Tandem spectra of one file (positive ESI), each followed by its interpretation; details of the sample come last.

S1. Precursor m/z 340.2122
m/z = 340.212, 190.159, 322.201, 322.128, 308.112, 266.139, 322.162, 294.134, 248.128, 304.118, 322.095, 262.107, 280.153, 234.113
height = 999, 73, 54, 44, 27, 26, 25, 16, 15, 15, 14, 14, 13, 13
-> Ion formula probably C18H30NO5+. This scan alone may not settle the call. Eluted at 5.0 min.

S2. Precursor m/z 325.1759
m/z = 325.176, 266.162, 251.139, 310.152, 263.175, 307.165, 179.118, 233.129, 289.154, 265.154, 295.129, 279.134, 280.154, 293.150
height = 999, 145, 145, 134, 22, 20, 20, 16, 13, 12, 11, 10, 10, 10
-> Ion C16H25N2O5+, likely [M+H]+ of C16H24N2O5; structure open. Eluted at 5.3 min.
Peaks: 179.118 = C10H15N2O+; 233.129 = C13H17N2O2+ loss of C3H8O3; 251.139 = C13H19N2O3+ loss of C3H6O2; 266.162 = C14H22N2O3+•; 279.134 = C14H19N2O4+ loss of C2H6O; 280.154 = C15H22NO4+ loss of CH3NO; 293.150 = C15H21N2O4+ loss of CH4O; 310.152 = C15H22N2O5+•; 325.176 = C16H25N2O5+ precursor
Chance of each structure for C16H24N2O5 [M+H]+: COC1=C(NC2=CCCCC2)CC(O)(CO)CC1=NCC(=O)O (in silico) (15%); not listed (85%)

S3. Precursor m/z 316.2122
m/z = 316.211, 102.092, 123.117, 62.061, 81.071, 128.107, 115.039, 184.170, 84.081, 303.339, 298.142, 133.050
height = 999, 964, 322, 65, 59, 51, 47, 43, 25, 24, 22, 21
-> Ranked ion formulas (unconfirmed): C16H30NO5+ (score 0.87, explains 76%). The first would be C16H29NO5 as [M+H]+. If C16H30NO5+: assigned ions: 184.170 C11H22NO+, 128.107 C7H14NO+, 123.117 C9H15+, 115.039 C5H7O3+, 102.092 C5H12NO+, 81.071 C6H9+, 62.061 C2H8NO+. Eluted at 5.1 min.

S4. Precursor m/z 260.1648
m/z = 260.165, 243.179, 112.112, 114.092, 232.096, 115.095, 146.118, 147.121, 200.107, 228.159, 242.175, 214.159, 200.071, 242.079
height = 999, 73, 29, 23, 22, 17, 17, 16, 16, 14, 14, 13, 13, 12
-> Ion formula probably C16H22NO2+. Eluted at 5.2 min.

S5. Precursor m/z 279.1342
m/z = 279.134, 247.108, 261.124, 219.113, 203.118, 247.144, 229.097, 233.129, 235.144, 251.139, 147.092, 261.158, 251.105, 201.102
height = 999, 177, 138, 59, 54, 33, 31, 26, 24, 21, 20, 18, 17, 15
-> Ion formula probably C14H19N2O4+. Eluted at 5.0 min.
Peaks: 147.092 = C9H11N2+; 201.102 = C12H13N2O+ loss of C2H6O3; 203.118 = C12H15N2O+ loss of C2H4O3; 219.113 = C12H15N2O2+ loss of C2H4O2; 229.097 = C13H13N2O2+ loss of CH6O2; 233.129 = C13H17N2O2+ loss of CH2O2; 235.144 = C13H19N2O2+ loss of CO2; 247.108 = C13H15N2O3+ loss of CH4O; 261.124 = C14H17N2O3+ loss of H2O; 279.134 = C14H19N2O4+ precursor

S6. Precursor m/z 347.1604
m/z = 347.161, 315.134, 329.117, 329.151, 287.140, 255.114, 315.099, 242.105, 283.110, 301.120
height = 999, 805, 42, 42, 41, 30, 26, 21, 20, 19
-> [M+H]+ of C18H22N2O5; a weak lead is COc1cc(-c2nc3c(n2O)C(=O)CC(C)(C)C3)cc(OC)c1OC or something close to it. Eluted at 4.9 min.
Peaks: 287.140 = C16H19N2O3+ loss of C2H4O2; 315.134 = C17H19N2O4+ loss of CH4O; 329.151 = C18H21N2O4+ loss of H2O; 347.161 = C18H23N2O5+ precursor

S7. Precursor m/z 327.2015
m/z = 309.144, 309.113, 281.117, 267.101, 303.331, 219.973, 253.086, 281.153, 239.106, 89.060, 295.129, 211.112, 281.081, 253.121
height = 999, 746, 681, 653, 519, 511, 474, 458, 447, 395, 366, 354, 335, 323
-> Small ions: 89.060 C4H9O2+. Commonly read as 89.060 (polyethylene glycol unit), though other structures fit. Eluted at 5.0 min.

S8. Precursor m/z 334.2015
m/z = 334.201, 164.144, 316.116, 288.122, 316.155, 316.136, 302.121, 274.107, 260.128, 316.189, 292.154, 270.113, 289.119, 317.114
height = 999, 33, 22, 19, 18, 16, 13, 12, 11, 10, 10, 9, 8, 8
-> Ion formula probably C19H28NO4+. Eluted at 5.0 min.

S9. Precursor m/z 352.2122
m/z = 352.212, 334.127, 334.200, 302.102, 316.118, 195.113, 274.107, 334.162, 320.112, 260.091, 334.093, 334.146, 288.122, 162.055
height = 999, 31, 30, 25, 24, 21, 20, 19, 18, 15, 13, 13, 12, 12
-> Ion formula probably C19H30NO5+. Another ion of the same compound would help confirm this. Eluted at 4.9 min.

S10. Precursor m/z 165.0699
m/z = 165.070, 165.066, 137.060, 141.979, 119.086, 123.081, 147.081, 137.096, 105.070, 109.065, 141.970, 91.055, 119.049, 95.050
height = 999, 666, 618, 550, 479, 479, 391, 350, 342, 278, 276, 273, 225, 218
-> Small ions: 91.055 C7H7+. Commonly read as 91.055 (benzyl or tropylium), though other structures fit. Eluted at 5.0 min.

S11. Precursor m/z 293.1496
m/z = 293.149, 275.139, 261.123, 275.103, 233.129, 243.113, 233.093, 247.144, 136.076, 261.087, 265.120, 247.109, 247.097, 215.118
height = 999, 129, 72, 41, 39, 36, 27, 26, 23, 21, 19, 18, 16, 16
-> Ion formula probably C15H21N2O4+. Eluted at 5.1 min.
Peaks: 136.076 = C8H10NO+; 215.118 = C13H15N2O+ loss of C2H6O3; 233.093 = C12H13N2O3+ loss of C3H8O; 233.129 = C13H17N2O2+ loss of C2H4O2; 243.113 = C14H15N2O2+ loss of CH6O2; 247.097 = C14H15O4+ loss of CH6N2; 247.109 = C13H15N2O3+ loss of C2H6O; 247.144 = C14H19N2O2+ loss of CH2O2; 275.139 = C15H19N2O3+ loss of H2O; 293.149 = C15H21N2O4+ precursor

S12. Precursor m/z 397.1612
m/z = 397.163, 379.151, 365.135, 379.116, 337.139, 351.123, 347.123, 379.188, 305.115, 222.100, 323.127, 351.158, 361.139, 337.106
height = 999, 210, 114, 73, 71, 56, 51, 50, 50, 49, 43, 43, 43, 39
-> Ion formula probably C18H25N2O8+. Another ion of the same compound would help confirm this. Eluted at 5.2 min.
Peaks: 222.100 = C11H14N2O3+•; 305.115 = C15H17N2O5+ loss of C3H8O3; 365.135 = C17H21N2O7+ loss of CH4O; 379.151 = C18H23N2O7+ loss of H2O; 397.163 = C18H25N2O8+ precursor

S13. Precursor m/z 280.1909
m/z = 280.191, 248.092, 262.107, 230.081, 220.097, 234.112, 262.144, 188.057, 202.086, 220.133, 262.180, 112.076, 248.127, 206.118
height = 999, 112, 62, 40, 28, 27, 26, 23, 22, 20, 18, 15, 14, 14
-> Ion formula probably C16H26NO3+. The call may need more than this one scan. Eluted at 5.2 min.

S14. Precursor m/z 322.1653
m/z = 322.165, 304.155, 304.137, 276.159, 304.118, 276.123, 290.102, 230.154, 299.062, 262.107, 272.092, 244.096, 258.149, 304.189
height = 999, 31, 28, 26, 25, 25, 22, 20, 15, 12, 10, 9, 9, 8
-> Ion C17H24NO5+, likely [M+H]+ of C17H23NO5; structure open. Eluted at 5.0 min.

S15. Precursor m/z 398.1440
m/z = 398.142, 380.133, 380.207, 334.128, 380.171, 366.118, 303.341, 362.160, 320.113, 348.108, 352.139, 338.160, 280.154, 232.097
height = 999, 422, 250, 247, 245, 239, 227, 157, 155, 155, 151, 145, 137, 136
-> Neutral losses: CH4O to 366.118, CH2O2 to 352.139, CH2O2 + H2O to 334.128. Eluted at 5.3 min.

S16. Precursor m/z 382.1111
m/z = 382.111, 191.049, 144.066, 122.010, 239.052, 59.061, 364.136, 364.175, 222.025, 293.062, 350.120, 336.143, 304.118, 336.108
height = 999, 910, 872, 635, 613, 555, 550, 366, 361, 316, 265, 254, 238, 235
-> Small ions: 144.066 C6H10NO3+. Eluted at 5.1 min.

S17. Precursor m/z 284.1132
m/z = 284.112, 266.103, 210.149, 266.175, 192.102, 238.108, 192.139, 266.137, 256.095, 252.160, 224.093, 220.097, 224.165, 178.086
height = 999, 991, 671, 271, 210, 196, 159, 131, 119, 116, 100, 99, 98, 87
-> Ion C13H18NO6+, likely [M+H]+ of C13H17NO6; structure open. Eluted at 4.9 min.
Peaks: 178.086 = C10H12NO2+; 192.102 = C11H14NO2+ loss of C2H4O4; 220.097 = C12H14NO3+ loss of CH2O2 + H2O; 224.093 = C11H14NO4+ loss of C2H4O2; 238.108 = C12H16NO4+ loss of CH2O2; 256.095 = C12H16O6+•; 266.103 = C13H16NO5+ loss of H2O; 284.112 = C13H18NO6+ precursor

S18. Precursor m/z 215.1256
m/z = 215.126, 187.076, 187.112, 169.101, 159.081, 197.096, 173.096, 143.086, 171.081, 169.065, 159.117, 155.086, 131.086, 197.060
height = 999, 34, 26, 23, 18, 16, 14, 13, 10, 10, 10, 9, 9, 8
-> Not annotated. Eluted at 5.0 min.

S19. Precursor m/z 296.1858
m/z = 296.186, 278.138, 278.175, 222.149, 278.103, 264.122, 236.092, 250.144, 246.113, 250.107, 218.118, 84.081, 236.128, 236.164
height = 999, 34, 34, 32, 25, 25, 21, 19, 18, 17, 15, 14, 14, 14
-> Neutral losses: C2H6O to 250.144, C2H4O2 to 236.164. Small ions: 84.081 C5H10N+. Commonly read as 84.081 (lysine or pipecolate immonium), though other structures fit. Eluted at 5.2 min.

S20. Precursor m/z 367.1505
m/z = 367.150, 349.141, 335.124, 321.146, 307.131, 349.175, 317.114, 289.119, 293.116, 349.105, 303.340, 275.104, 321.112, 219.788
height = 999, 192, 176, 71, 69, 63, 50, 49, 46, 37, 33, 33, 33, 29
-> Ion formula probably C17H23N2O7+. This scan alone may not settle the call. Eluted at 5.3 min.
Peaks: 275.104 = C14H15N2O4+ loss of C3H8O3; 289.119 = C15H17N2O4+ loss of C2H6O3; 317.114 = C16H17N2O5+ loss of CH6O2; 321.146 = C16H21N2O5+ loss of CH2O2; 335.124 = C16H19N2O6+ loss of CH4O; 349.141 = C17H21N2O6+ loss of H2O; 367.150 = C17H23N2O7+ precursor

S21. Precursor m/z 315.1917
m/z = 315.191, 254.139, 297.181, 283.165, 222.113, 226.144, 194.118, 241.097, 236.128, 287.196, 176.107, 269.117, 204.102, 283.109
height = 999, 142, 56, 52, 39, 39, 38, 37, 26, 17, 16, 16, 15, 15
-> Ion formula probably C15H27N2O5+. Eluted at 4.9 min.
Peaks: 194.118 = C11H16NO2+; 204.102 = C12H14NO2+; 222.113 = C12H16NO3+ loss of C3H11NO2; 226.144 = C12H20NO3+ loss of C3H7NO2; 236.128 = C13H18NO3+ loss of C2H9NO2; 254.139 = C13H20NO4+ loss of C2H7NO; 283.165 = C14H23N2O4+ loss of CH4O; 297.181 = C15H25N2O4+ loss of H2O; 315.191 = C15H27N2O5+ precursor

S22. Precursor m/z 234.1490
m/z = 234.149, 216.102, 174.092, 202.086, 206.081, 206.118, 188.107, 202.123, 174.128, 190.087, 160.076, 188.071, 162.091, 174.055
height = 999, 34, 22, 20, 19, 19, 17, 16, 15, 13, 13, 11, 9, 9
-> Composition C14H20NO2+; not identified further. Eluted at 5.0 min.
Peaks: 160.076 = C10H10NO+ loss of C4H10O; 162.091 = C10H12NO+ loss of C4H8O; 174.092 = C11H12NO+ loss of C3H8O; 174.128 = C12H16N+ loss of C2H4O2; 188.107 = C12H14NO+ loss of C2H6O; 190.087 = C11H12NO2+ loss of C3H8; 202.123 = C13H16NO+ loss of CH4O; 206.118 = C12H16NO2+ loss of C2H4; 234.149 = C14H20NO2+ precursor

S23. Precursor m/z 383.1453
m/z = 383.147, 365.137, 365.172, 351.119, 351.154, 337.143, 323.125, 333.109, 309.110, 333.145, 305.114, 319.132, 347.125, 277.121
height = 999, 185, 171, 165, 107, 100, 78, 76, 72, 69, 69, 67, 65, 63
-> Neutral losses: CH4O to 351.119, 2 H2O to 347.125, C2H4O2 to 323.125. Eluted at 5.2 min.

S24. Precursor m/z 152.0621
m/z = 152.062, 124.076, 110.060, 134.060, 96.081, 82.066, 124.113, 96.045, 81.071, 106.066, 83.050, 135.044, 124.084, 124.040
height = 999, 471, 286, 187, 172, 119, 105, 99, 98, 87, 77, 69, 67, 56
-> Unassigned. Eluted at 5.2 min.

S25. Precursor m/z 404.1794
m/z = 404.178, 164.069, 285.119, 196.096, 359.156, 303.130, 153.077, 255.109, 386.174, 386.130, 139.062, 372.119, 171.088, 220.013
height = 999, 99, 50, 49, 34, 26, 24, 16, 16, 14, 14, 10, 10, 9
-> Small ions: 171.088 C6H11N4O2+, 153.077 C6H9N4O+, 139.062 C5H7N4O+. Eluted at 4.9 min.

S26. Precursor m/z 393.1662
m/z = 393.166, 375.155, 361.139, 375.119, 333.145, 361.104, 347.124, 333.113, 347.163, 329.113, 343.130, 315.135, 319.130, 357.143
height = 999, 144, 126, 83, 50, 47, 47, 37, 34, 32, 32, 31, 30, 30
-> Neutral losses: C2H6O to 347.124, C2H4O2 to 333.145. Eluted at 5.3 min.

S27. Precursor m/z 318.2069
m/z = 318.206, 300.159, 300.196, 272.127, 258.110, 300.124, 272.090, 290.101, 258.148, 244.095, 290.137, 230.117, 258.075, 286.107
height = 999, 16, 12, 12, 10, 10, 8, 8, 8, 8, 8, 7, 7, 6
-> Ion formula probably C19H28NO3+. This scan alone may not settle the call. Eluted at 5.3 min.

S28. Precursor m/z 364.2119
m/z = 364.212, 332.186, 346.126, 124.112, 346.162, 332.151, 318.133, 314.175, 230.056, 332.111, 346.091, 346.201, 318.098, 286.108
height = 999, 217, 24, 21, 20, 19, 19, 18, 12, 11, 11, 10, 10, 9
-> Ion C20H30NO5+, likely [M+H]+ of C20H29NO5; structure open. Eluted at 5.0 min.
Peaks: 124.112 = C8H14N+; 314.175 = C19H24NO3+ loss of CH6O2; 332.186 = C19H26NO4+ loss of CH4O; 364.212 = C20H30NO5+ precursor

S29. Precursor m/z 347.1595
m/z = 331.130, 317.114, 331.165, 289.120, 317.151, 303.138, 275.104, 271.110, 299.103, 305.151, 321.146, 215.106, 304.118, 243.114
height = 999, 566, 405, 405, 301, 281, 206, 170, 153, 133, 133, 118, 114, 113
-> Ion C18H23N2O5+, likely [M+H]+ of C18H22N2O5; structure open. This scan alone may not settle the call. Eluted at 5.3 min.
Peaks: 215.106 = C14H15O2+; 243.114 = C14H15N2O2+; 275.104 = C14H15N2O4+ loss of C4H8O; 289.120 = C15H17N2O4+ loss of C3H6O; 299.103 = C16H15N2O4+ loss of C2H8O; 304.118 = C16H18NO5+ loss of C2H5N; 305.151 = C16H21N2O4+ loss of C2H2O; 317.114 = C16H17N2O5+ loss of C2H6; 317.151 = C17H21N2O4+ loss of CH2O; 321.146 = C16H21N2O5+ loss of C2H2; 331.130 = C17H19N2O5+ loss of CH4

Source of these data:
Listed for the study as a whole: Synechococcus, environmental samples
Mass spectrometer: Orbitrap QExactive HF
Preparation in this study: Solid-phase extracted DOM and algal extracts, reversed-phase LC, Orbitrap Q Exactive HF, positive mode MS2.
Sample: material: mixture of algal extract and marine DOM
Title: DOM Interlab-LCMS 2021 - lab15
Tags: DOM, Interlab Study
